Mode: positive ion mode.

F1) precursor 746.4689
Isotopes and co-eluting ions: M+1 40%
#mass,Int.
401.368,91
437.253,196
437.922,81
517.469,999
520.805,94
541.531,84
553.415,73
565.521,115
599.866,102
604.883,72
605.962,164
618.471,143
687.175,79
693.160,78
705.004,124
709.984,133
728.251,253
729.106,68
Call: Ranked ion formulas (unconfirmed): C38H68NO13+ (33% of fragment height). tR 85.9 min. CE 35.

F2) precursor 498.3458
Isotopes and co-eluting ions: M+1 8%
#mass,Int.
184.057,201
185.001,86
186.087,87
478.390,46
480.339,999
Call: Best ion formula, uncertain: C24H51NO7P+. What was isolated is the M+2 isotope of that ion. tR 86.9 min. CE 35.

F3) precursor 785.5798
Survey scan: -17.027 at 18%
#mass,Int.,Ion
387.435,50,
388.326,153,
521.391,63,
523.491,157,
581.208,53,
605.451,53,
622.530,47,
623.634,42,
643.785,61,
644.553,999,
687.508,71,C37H72N2O7P+
711.616,41,
741.559,48,
767.420,46,
Call: A weak lead: PE 38:4, C43H78NO8P, [M+NH4]+. Confidence 0.57. tR 90.2 min. CE 35.

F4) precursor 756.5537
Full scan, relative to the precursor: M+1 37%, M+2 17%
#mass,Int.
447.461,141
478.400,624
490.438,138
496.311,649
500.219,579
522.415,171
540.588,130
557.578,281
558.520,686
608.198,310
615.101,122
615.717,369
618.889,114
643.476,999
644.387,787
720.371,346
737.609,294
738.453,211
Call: Best ion formula, uncertain: C42H79NO8P+. tR 97.5 min. CE 35.

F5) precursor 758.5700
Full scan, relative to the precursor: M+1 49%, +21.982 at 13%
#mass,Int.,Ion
281.081,87,
461.406,999,
502.444,161,
529.470,207,
545.411,159,
578.474,88,
582.150,101,
596.559,174,C37H74NO4+
605.206,177,
617.674,100,
623.306,86,
661.155,112,
664.074,143,
681.240,96,
699.314,162,
739.828,124,
740.749,89,
741.552,99,
Call: Ion C42H81NO8P+, likely [M+H]+ of C42H80NO8P; structure open. Class: Glycerophospholipids. A better scan would help confirm this. Confidence 0.84. tR 88.7 min. CE 35.

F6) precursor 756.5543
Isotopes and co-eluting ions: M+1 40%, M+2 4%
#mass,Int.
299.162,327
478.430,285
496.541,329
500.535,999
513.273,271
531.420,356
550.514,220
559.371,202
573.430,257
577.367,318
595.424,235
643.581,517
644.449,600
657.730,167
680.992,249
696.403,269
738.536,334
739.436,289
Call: Best ion formula, uncertain: C42H79NO8P+. tR 94.4 min. CE 35.

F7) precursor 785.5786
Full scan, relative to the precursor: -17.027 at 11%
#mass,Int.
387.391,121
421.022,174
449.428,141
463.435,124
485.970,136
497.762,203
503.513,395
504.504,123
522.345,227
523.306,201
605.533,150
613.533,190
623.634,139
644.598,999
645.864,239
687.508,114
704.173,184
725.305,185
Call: Best ion formula, uncertain: C43H82N2O8P+. tR 87.1 min. CE 35.

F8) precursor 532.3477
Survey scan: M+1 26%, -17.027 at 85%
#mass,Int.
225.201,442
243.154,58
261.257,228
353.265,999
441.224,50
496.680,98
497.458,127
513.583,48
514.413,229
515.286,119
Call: Best ion formula, uncertain: C27H50NO9+. tR 82.3 min. CE 35.

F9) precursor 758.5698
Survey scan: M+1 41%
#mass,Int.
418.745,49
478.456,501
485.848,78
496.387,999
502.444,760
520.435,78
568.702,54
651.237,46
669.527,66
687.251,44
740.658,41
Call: Best ion formula, uncertain: C42H81NO8P+. A better scan would help confirm this. tR 98.7 min. CE 35.

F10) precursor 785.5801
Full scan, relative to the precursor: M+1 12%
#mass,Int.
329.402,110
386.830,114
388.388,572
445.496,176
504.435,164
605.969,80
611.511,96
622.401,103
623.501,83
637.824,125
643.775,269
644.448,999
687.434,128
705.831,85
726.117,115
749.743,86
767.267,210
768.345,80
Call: Best ion formula, uncertain: C43H82N2O8P+. Much of the strong signal is not assigned to this ion. tR 89.3 min. CE 35.

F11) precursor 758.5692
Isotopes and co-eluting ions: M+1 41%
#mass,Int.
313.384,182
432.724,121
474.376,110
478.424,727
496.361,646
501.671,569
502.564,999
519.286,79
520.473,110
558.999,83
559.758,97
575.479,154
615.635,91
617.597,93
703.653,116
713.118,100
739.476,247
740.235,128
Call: Best ion formula, uncertain: C42H81NO8P+. A better scan would help confirm this. tR 96.9 min. CE 35.

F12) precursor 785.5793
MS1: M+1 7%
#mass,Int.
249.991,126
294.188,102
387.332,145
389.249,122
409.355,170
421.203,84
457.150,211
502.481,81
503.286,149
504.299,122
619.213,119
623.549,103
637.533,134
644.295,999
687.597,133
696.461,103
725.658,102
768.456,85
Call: Best ion formula, uncertain: C43H82N2O8P+. Much of the strong signal is not assigned to this ion. tR 88.0 min. CE 35.

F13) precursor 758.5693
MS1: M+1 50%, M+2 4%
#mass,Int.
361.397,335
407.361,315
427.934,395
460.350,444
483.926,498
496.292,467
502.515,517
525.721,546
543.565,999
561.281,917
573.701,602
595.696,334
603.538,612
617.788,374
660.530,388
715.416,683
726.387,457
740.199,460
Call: Best ion formula, uncertain: C42H81NO8P+. Much of the strong signal is not assigned to this ion. tR 90.9 min. CE 35.

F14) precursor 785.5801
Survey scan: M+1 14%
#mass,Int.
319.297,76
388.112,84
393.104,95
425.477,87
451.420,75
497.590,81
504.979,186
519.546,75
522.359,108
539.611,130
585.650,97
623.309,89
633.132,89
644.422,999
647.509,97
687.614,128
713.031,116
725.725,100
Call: Best ion formula, uncertain: C43H82N2O8P+. tR 88.9 min. CE 35.

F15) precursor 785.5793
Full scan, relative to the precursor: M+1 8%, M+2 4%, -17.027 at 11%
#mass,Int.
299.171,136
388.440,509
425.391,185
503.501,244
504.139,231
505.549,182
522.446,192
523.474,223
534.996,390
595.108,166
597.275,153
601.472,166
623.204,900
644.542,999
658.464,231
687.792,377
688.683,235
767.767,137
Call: A weak lead: PE 38:4, C43H78NO8P, [M+NH4]+. Much of the strong signal is not assigned to this ion. tR 86.7 min. CE 35.

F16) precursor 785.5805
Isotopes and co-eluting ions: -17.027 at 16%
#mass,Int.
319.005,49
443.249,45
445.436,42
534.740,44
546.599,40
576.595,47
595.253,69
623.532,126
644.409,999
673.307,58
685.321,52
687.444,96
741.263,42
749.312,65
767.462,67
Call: Best ion formula, uncertain: C43H82N2O8P+. Much of the strong signal is not assigned to this ion. tR 92.2 min. CE 35.

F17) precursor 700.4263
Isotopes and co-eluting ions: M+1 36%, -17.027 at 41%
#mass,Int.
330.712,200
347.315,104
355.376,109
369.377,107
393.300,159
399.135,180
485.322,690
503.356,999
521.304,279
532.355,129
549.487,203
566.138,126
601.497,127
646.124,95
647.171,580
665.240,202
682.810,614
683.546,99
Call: Best ion formula, uncertain: C36H62NO12+. Much of the strong signal is not assigned to this ion. tR 86.6 min. CE 35.

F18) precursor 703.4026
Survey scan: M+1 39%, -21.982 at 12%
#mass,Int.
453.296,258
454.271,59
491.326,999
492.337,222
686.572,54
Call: Ranked ion formulas (unconfirmed): C37H60NaO11+ (91% of fragment height). If right, neutral C37H60O11, [M+Na]+. tR 95.3 min. CE 35.

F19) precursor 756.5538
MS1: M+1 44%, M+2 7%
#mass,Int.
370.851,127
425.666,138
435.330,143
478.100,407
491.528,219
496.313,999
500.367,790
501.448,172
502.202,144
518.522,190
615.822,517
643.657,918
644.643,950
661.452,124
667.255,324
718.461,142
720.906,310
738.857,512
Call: Best ion formula, uncertain: C42H79NO8P+. A better scan would help confirm this. Much of the strong signal is not assigned to this ion. tR 94.9 min. CE 35.

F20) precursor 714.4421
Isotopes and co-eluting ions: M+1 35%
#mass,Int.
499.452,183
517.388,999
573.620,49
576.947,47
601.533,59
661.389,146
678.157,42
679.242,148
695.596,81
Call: Ranked ion formulas (unconfirmed): C37H64NO12+ (37% of fragment height). tR 84.9 min. CE 35.

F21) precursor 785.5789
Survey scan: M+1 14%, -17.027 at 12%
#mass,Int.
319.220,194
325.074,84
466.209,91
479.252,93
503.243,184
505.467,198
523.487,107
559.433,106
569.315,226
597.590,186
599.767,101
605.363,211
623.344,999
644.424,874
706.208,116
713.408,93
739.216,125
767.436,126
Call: Best ion formula, uncertain: C43H82N2O8P+. Much of the strong signal is not assigned to this ion. tR 85.8 min. CE 35.

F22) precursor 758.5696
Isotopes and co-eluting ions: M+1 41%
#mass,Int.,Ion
305.374,80,
324.985,68,
419.404,116,
478.440,608,C27H61NO3P+
485.334,52,
496.439,999,
499.489,53,C35H63O+
500.562,94,
501.344,194,
502.439,735,C29H61NO3P+
531.418,71,C30H60O5P+
548.511,113,
575.891,146,
578.170,82,
586.495,56,C34H69NO4P+
617.388,89,
672.497,102,C37H71NO7P+
724.814,65,
Call: Best ion formula, uncertain: C42H81NO8P+. Confidence 0.66. tR 95.6 min. CE 35.

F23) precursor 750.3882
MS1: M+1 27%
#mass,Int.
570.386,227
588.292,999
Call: Ranked ion formulas (unconfirmed): C35H60NO16+ (81% of fragment height). tR 93.5 min. CE 35.

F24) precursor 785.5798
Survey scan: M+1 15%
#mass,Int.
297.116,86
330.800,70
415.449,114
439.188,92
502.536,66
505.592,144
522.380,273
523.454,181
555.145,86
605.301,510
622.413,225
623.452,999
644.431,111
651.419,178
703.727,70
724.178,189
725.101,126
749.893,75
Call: Best ion formula, uncertain: C43H82N2O8P+. tR 83.7 min. CE 35.

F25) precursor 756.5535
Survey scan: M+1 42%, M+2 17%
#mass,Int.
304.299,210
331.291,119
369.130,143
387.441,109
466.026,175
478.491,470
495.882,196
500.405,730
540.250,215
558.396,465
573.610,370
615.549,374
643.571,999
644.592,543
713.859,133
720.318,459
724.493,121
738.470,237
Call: Best ion formula, uncertain: C42H79NO8P+. A better scan would help confirm this. tR 97.1 min. CE 35.

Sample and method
Listed for the study as a whole: Petroselinum crispum, blank sample
Acquired on: LTQ-FT (Thermo Fisher Scientific)
This injection: treatment: greenhouse grown, 34S labeled; cultivar: Paramount; tissue: shoot; organism: Petroselinum crispum
Dataset: LC-MS analysis of parsley
